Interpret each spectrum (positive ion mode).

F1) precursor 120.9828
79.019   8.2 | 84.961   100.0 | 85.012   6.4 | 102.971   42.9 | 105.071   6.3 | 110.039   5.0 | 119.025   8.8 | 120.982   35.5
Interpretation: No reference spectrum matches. No confident formula. Precursor loses H2O to 102.971, 2 H2O to 84.961. Retention 334 s.

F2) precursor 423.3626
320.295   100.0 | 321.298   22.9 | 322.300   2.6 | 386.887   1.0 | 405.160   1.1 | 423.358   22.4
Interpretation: Tentatively CCCCCC=CCC=CCCCCCCCC(=O)NCCC[N+](C)(C)CC(=O)[O-] or a related isomer (C25H46N2O3, [M+H]+). Estimated probability 0.55. Retention 337 s.
Ranked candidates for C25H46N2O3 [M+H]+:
  CCCCCC=CCC=CCCCCCCCC(=O)NCCC[N+](C)(C)CC(=O)[O-] 0.55
  other 0.45

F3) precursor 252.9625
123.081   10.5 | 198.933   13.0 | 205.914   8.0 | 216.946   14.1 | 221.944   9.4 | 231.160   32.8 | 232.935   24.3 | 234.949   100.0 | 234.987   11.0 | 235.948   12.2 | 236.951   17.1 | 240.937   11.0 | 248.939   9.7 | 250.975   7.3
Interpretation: Likely inorganic or metal-containing ion. This scan alone may not settle the call. Estimated probability 0.77. Retention 338 s.

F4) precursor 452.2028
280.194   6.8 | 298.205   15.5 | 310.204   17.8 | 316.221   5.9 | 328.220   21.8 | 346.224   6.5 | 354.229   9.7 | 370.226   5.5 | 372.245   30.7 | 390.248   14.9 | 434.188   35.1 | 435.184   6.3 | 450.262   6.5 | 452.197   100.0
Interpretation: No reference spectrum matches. No confident formula. Precursor loses SO3 to 372.245, H3PO4 to 354.229. Retention 339 s.

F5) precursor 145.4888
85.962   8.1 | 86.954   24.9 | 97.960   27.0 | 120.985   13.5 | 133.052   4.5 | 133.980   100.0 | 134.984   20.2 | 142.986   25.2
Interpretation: Likely inorganic or metal-containing ion. This scan alone may not settle the call. Estimated probability 0.74. Retention 344 s.

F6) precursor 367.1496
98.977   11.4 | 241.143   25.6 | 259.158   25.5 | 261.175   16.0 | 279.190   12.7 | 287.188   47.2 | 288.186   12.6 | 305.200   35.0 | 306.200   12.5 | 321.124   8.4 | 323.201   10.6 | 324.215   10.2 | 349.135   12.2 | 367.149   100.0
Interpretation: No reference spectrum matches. No confident formula. Retention 348 s.

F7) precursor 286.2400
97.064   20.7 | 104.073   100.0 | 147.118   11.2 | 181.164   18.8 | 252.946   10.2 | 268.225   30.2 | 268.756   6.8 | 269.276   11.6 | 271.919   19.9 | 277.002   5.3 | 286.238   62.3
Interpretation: Ion formula probably C16H32NO3+. This scan alone may not settle the call. Much of the strong signal is not assigned to this ion. Retention 349 s.

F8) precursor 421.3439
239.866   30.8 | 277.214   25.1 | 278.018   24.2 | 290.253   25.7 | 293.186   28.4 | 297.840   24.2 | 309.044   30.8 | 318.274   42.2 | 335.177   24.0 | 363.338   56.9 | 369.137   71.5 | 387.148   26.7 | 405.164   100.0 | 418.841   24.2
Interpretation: Composition C23H46N2NaO3+; not identified further. Another ion of the same compound would help confirm this. Much of the strong signal is not assigned to this ion. Retention 352 s.

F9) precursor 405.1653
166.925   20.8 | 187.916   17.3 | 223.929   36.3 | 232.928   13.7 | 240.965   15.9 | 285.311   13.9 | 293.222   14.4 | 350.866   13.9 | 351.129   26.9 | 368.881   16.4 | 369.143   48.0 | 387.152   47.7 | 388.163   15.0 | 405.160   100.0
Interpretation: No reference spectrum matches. No confident formula. Precursor loses H2O to 387.152, 2 H2O to 369.143. Retention 353 s.

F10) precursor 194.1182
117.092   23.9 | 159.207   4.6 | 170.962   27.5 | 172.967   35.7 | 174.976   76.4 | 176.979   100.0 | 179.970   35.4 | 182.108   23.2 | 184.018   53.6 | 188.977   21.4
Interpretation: Ion formula probably C11H16NO2+. Much of the strong signal is not assigned to this ion. Retention 354 s.

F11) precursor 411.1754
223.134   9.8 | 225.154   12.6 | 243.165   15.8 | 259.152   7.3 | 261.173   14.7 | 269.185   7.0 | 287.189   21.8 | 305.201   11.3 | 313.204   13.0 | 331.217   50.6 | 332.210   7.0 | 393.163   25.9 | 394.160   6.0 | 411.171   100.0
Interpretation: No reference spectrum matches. No confident formula. Precursor loses H2O to 393.163, SO3 to 331.217. Retention 358 s.

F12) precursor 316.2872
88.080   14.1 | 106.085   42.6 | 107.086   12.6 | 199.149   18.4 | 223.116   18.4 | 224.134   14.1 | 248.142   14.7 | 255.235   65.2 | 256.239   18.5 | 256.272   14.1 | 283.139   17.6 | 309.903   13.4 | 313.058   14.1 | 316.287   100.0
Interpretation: Ion formula probably C18H38NO3+. This scan alone may not settle the call. Retention 359 s.

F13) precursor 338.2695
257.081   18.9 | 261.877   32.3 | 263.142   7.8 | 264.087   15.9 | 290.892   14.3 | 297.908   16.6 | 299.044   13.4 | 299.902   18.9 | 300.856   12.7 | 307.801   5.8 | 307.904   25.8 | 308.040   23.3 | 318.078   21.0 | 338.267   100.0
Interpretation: Ion formula probably C20H36NO3+. This scan alone may not settle the call. Much of the strong signal is not assigned to this ion. Retention 359 s.

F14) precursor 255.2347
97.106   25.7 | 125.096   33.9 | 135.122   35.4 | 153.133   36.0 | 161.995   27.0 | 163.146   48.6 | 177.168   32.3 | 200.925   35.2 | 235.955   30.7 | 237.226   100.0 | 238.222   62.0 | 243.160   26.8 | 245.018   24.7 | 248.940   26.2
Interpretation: Ion formula probably C16H31O2+. This scan alone may not settle the call. Much of the strong signal is not assigned to this ion. Retention 359 s.

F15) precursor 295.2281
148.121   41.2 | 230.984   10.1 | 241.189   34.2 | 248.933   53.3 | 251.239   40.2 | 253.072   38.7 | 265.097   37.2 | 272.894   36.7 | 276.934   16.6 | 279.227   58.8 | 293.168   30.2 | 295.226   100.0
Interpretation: Composition C18H31O3+; not identified further. This scan alone may not settle the call. Much of the strong signal is not assigned to this ion. Retention 359 s.

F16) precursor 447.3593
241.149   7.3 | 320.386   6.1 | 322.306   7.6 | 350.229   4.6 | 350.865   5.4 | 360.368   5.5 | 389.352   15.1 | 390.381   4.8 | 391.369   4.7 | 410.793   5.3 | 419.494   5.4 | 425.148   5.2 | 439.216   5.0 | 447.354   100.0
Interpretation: Composition C25H48N2NaO3+; not identified further. Another ion of the same compound would help confirm this. Retention 360 s.

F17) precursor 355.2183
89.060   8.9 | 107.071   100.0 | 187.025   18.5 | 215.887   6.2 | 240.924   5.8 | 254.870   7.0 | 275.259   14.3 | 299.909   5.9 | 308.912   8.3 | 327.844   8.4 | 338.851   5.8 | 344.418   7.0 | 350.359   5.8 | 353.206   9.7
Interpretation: Tentatively 2-(2-dodecoxyethoxy)ethyl hydrogen sulfate, CCCCCCCCCCCCOCCOCCOS(=O)(=O)O or a related isomer (C16H34O6S, [M+H]+). Likely class: Organic sulfuric acids and derivatives. This scan alone may not settle the call. Estimated probability 0.69. Retention 361 s.
Ranked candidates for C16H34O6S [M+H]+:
  2-(2-dodecoxyethoxy)ethyl hydrogen sulfate, CCCCCCCCCCCCOCCOCCOS(=O)(=O)O 0.69
  other 0.31

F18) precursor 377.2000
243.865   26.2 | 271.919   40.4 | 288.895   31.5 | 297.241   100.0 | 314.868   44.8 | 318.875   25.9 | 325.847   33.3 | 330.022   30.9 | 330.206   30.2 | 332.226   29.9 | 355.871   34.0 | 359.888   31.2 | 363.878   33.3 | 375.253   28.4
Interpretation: Ion formula probably C16H34NaO6S+. This scan alone may not settle the call. Much of the strong signal is not assigned to this ion. Retention 363 s.

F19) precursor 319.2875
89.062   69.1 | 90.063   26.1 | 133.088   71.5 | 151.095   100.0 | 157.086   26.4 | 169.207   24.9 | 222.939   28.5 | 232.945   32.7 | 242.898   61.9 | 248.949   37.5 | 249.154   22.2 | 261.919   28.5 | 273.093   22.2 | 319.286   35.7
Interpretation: Composition C18H39O4+; not identified further. This scan alone may not settle the call. Much of the strong signal is not assigned to this ion. Retention 366 s.

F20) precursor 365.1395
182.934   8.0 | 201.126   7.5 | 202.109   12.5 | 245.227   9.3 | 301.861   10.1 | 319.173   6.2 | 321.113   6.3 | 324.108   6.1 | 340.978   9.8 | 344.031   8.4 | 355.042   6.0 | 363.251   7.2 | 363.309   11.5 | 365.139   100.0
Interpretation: Composition C20H22NaO5+; not identified further. Another ion of the same compound would help confirm this. Retention 367 s.

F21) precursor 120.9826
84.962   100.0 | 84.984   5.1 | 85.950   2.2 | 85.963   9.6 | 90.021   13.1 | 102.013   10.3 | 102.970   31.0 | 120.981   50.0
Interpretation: Likely inorganic or metal-containing ion. This scan alone may not settle the call. Estimated probability 0.76. Retention 368 s.

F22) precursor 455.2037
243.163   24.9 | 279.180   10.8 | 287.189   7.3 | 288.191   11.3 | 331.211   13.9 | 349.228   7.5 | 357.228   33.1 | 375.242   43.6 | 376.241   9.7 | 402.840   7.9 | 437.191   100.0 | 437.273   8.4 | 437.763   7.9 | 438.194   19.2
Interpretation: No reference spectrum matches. No confident formula. Precursor loses H2O to 437.191, H3PO4 to 357.228. Retention 368 s.

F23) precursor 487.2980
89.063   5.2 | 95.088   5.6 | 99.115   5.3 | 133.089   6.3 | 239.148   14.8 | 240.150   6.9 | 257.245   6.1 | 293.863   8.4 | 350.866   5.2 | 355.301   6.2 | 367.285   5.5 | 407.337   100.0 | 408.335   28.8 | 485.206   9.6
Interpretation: Tentatively C12-alkyl-5-ethoxy-sulfate, CCCCCCCCCCCCOCCOCCOCCOCCOCCOS(=O)(=O)O or a related isomer (C22H46O9S, [M+H]+). Likely class: Organic sulfuric acids and derivatives. This scan alone may not settle the call. Estimated probability 0.65. Retention 374 s.
Ranked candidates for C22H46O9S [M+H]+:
  C12-alkyl-5-ethoxy-sulfate, CCCCCCCCCCCCOCCOCCOCCOCCOCCOS(=O)(=O)O 0.65
  other 0.35

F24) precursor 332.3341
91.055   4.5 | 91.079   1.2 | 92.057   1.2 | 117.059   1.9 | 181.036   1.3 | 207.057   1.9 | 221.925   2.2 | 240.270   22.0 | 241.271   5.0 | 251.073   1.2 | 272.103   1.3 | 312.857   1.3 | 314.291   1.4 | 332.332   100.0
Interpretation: Likely Benzyl-dimethyl-tetradecylammonium, CCCCCCCCCCCCCC[N+](C)(C)Cc1ccccc1 or a close isomer (C23H42N, [M]+). This scan alone may not settle the call. Estimated probability 0.89. Retention 375 s.
Ranked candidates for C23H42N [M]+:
  Benzyl-dimethyl-tetradecylammonium, CCCCCCCCCCCCCC[N+](C)(C)Cc1ccccc1 0.89
  other 0.11

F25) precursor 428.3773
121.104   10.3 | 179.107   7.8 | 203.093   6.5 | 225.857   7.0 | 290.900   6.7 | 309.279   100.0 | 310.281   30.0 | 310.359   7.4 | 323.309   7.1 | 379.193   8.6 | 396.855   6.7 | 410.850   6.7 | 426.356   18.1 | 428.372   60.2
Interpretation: Composition C25H50NO4+; not identified further. This scan alone may not settle the call. Estimated probability 0.96. Retention 377 s.

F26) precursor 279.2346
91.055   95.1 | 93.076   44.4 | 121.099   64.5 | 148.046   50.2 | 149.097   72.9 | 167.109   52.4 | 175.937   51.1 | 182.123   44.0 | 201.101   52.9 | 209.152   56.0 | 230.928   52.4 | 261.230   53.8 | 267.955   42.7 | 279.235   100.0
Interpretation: Ion formula probably C18H31O2+. This scan alone may not settle the call. Much of the strong signal is not assigned to this ion. Retention 379 s.

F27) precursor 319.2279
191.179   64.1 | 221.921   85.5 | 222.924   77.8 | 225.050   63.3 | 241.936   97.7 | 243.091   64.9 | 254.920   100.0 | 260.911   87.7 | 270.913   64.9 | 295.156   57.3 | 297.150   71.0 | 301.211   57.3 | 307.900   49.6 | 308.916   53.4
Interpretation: Ion formula probably C18H32NaO3+. Another ion of the same compound would help confirm this. Much of the strong signal is not assigned to this ion. Retention 380 s.

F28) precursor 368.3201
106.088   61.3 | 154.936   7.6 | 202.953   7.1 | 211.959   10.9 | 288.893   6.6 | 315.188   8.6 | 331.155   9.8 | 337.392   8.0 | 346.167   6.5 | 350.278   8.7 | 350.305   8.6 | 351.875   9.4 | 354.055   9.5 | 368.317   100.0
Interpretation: Ion formula probably C22H42NO3+. This scan alone may not settle the call. Retention 382 s.

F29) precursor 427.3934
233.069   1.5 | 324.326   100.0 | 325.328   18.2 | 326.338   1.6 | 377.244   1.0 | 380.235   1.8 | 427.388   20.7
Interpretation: Tentatively carboxymethyl-dimethyl-[3-(octadecanoylamino)propyl]azanium, CCCCCCCCCCCCCCCCCC(=O)NCCC[N+](C)(C)CC(=O)[O-] or a related isomer (C25H50N2O3, [M+H]+). Estimated probability 0.69. Retention 386 s.
Ranked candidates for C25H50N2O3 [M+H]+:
  carboxymethyl-dimethyl-[3-(octadecanoylamino)propyl]azanium, CCCCCCCCCCCCCCCCCC(=O)NCCC[N+](C)(C)CC(=O)[O-] 0.69
  CC(C)CCCCCCCCCCCCCCC(=O)NCCC[N+](C)(C)CC(=O)[O-] 0.06
  other 0.25

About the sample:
Sample origin: Homo sapiens
Acquired on: maXis
Preparation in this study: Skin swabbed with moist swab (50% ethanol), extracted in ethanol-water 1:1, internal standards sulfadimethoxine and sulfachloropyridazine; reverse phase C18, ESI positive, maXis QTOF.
Sample metadata: material: facial skin swab; extract: ethanol-water 1:1; clinical group: healthy; method: C18 reverse phase, ESI positive, maXis
Dataset: Shiseido skin samples
Accession: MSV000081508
